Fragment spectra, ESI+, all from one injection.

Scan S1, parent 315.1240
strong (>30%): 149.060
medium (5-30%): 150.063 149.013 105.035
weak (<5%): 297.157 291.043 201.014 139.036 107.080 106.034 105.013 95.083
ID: Likely Diethylene glycol dibenzoate, O=C(OCCOCCOC(=O)c1ccccc1)c1ccccc1 (C18H18O5, [M+H]+). This scan alone may not settle the call. (p = 0.87). Elutes at 0.8 min.
Chance of each structure for C18H18O5 [M+H]+: Diethylene glycol dibenzoate, O=C(OCCOCCOC(=O)c1ccccc1)c1ccccc1: 0.87 | not listed: 0.13

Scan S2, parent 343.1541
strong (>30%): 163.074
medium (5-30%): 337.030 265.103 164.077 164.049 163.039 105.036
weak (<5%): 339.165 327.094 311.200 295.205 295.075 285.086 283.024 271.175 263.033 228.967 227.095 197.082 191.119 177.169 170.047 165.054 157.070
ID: Tentatively Di(propylene glycol) dibenzoate, CC(COCC(C)OC(=O)c1ccccc1)OC(=O)c1ccccc1 (C20H22O5, [M+H]+). Likely class: Benzene and substituted derivatives. This scan alone may not settle the call. (p = 0.57). Elutes at 0.8 min.
Chance of each structure for C20H22O5 [M+H]+: Di(propylene glycol) dibenzoate, CC(COCC(C)OC(=O)c1ccccc1)OC(=O)c1ccccc1: 0.57 | 2-(2-benzoyloxypropoxy)propyl benzoate, CC(COC(=O)c1ccccc1)OCC(C)OC(=O)c1ccccc1: 0.10 | 3-(3-benzoyloxypropoxy)propyl benzoate, O=C(OCCCOCCCOC(=O)c1ccccc1)c1ccccc1: 0.09 | 2-(1-benzoyloxypropan-2-yloxy)propyl benzoate, CC(COC(=O)c1ccccc1)OC(C)COC(=O)c1ccccc1: 0.08 | not listed: 0.16

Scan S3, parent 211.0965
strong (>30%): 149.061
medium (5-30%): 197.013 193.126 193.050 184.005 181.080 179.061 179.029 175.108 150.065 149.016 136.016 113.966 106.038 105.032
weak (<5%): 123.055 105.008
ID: Likely 2-(2-Hydroxyethoxy)ethyl benzoate, O=C(OCCOCCO)c1ccccc1 (C11H14O4, [M+H]+). Likely class: Benzene and substituted derivatives. This scan alone may not settle the call. (p = 0.77). Elutes at 0.8 min.
Chance of each structure for C11H14O4 [M+H]+: 2-(2-Hydroxyethoxy)ethyl benzoate, O=C(OCCOCCO)c1ccccc1: 0.77 | not listed: 0.23

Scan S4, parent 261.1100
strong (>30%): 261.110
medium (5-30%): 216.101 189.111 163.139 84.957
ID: Best ion formula, uncertain: C15H17O4+. This scan alone may not settle the call. Elutes at 0.9 min.

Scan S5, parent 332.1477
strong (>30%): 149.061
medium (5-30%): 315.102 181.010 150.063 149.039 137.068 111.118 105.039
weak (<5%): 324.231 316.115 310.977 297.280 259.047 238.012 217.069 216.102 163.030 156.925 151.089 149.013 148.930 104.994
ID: Likely formula C18H18O5 ([M+NH4]+, ion C18H22NO5+). This scan alone may not settle the call. (p = 0.71). Elutes at 0.9 min.
Chance of each structure for C18H18O5 [M+NH4]+: Diethylene glycol dibenzoate, O=C(OCCOCCOC(=O)c1ccccc1)c1ccccc1: 0.32 | not listed: 0.68

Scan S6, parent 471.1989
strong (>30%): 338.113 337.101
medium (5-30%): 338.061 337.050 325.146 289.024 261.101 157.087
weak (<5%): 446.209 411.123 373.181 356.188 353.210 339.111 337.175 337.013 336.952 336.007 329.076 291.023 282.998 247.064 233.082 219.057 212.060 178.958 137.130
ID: Best ion formula, uncertain: C24H32NaO8+. This scan alone may not settle the call. Some main peaks are unassigned, so the spectrum may be mixed. Elutes at 1.0 min.

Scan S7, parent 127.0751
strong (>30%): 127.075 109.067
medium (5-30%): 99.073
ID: Likely formula C7H10O2 ([M+H]+, ion C7H11O2+). This scan alone may not settle the call. (p = 0.77). Elutes at 1.0 min.
Chance of each structure for C7H10O2 [M+H]+: 1-hydroxy-4-methylhexa-1,4-dien-3-one, CC=C(C)C(=O)C=CO: 0.08 | 3,4-Dimethyl-1,2-cyclopentanedione, CC1CC(=O)C(=O)C1C: 0.04 | 3-hydroxycyclohex-2-ene-1-carbaldehyde, O=CC1C=C(O)CCC1: 0.03 | not listed: 0.85

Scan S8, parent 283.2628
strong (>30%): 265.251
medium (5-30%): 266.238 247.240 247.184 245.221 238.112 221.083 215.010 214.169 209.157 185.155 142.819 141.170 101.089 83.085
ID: Mass differences fit H2O to 265.251. Fragment formulas: 265.251 C18H33O+, 247.240 C18H31+, 185.155 C11H21O2+, 83.085 C6H11+. A weak lead: FA 18:1, C18H34O2, [M+H]+. (p = 0.61). Elutes at 1.0 min.

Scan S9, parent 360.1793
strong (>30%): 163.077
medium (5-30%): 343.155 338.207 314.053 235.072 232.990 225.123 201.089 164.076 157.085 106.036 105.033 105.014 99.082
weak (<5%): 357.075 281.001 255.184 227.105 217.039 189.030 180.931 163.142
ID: [M+NH4]+ of C20H22O5; probably Di(propylene glycol) dibenzoate, CC(COCC(C)OC(=O)c1ccccc1)OC(=O)c1ccccc1 or a near isomer. Likely class: Benzene and substituted derivatives. This scan alone may not settle the call. (p = 0.79). Elutes at 1.0 min.
Chance of each structure for C20H22O5 [M+NH4]+: Di(propylene glycol) dibenzoate, CC(COCC(C)OC(=O)c1ccccc1)OC(=O)c1ccccc1: 0.46 | 2-(2-benzoyloxypropoxy)propyl benzoate, CC(COC(=O)c1ccccc1)OCC(C)OC(=O)c1ccccc1: 0.19 | 2-(1-benzoyloxypropan-2-yloxy)propyl benzoate, CC(COC(=O)c1ccccc1)OC(C)COC(=O)c1ccccc1: 0.09 | 3-(3-benzoyloxypropoxy)propyl benzoate, O=C(OCCCOCCCOC(=O)c1ccccc1)c1ccccc1: 0.08 | not listed: 0.18

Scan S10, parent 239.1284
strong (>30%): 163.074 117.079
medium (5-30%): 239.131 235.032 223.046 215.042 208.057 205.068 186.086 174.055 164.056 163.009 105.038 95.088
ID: The ion is C13H19O4+. This scan alone may not settle the call. Elutes at 1.0 min.

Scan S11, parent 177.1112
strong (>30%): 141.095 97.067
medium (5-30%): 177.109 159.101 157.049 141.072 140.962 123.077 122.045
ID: Mass differences fit H2O to 159.101. Best ion formula, uncertain: C8H17O4+. Some main peaks are unassigned, so the spectrum may be mixed. Elutes at 1.1 min.

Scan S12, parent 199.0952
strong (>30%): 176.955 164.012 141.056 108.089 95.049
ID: The ion is C10H15O4+. This scan alone may not settle the call. Elutes at 1.1 min.

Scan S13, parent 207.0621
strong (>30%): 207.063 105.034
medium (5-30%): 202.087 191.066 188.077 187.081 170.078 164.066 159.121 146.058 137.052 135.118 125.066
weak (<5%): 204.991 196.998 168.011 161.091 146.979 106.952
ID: Best ion formula, uncertain: C9H12NaO4+. This scan alone may not settle the call. Elutes at 1.1 min.

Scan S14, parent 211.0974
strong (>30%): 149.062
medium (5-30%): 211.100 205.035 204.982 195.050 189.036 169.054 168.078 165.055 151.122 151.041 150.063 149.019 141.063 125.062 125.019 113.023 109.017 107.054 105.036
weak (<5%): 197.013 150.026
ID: Mass differences fit C2H6O to 165.055. Likely formula C11H14O4 ([M+H]+, ion C11H15O4+). This scan alone may not settle the call. (p = 0.87). Elutes at 1.3 min.
Chance of each structure for C11H14O4 [M+H]+: 2-(2-Hydroxyethoxy)ethyl benzoate, O=C(OCCOCCO)c1ccccc1: 0.36 | not listed: 0.64

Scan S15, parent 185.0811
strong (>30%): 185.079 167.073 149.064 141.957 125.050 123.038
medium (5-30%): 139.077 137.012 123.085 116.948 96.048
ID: Mass differences fit CH2O2 to 139.077. Best ion formula, uncertain: C9H13O4+. May be an in-source fragment. Elutes at 1.3 min.

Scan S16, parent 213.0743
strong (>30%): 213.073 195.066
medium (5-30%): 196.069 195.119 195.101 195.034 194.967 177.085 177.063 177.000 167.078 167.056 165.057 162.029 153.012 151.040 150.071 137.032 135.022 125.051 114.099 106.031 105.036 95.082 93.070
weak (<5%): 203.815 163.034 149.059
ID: Mass differences fit H2O to 195.066. The ion is C10H13O5+. This scan alone may not settle the call. Elutes at 1.3 min.

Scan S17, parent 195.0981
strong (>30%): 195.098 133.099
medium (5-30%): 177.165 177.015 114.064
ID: Best ion formula, uncertain: C9H16NaO3+. This scan alone may not settle the call. Elutes at 1.3 min.

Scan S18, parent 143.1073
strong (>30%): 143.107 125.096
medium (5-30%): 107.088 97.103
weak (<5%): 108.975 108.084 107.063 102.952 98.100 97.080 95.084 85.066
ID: Mass differences fit CH2O2 to 97.103. Likely formula C8H14O2 ([M+H]+, ion C8H15O2+). This scan alone may not settle the call. (p = 0.92). Elutes at 1.4 min.
Chance of each structure for C8H14O2 [M+H]+: gamma-Octanolactone, CCCCC1CCC(=O)O1: 0.09 | 3,6-Octanedione, CCC(=O)CCC(=O)CC: 0.04 | 6-methylheptane-2,5-dione, CC(=O)CCC(=O)C(C)C: 0.03 | 3-methylheptane-2,6-dione, CC(=O)CCC(C)C(C)=O: 0.03 | 2,5-Octanedione, CCCC(=O)CCC(C)=O: 0.03 | not listed: 0.78

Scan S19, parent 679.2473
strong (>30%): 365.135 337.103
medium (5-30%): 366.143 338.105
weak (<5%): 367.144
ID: Best ion formula, uncertain: C35H35N8O5S+. This scan alone may not settle the call. (p = 0.63). Elutes at 1.5 min.
Chance of each structure for C35H34N8O5S [M+H]+: [C-]#[N+]C(=Cc1cc2c(s1)-c1ccc(N(C)CCOC(=O)NCc3ccc(COc4nc(N)nc5nc[nH]c45)cc3)cc1C2(C)C)C(=O)OC: 0.16 | COC(=O)C(C#N)=Cc1cc2c(s1)-c1ccc(N(C)CCOC(=O)NCc3ccc(COc4nc(N)nc5nc[nH]c45)cc3)cc1C2(C)C: 0.07 | not listed: 0.77

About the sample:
Organism: Homo sapiens
MS platform: maXis
Clinical group: deceased
Extract: 80% methanol
Method: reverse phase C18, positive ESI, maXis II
Treatment: decomposition of donor body outdoors
Material: skin swab
Study: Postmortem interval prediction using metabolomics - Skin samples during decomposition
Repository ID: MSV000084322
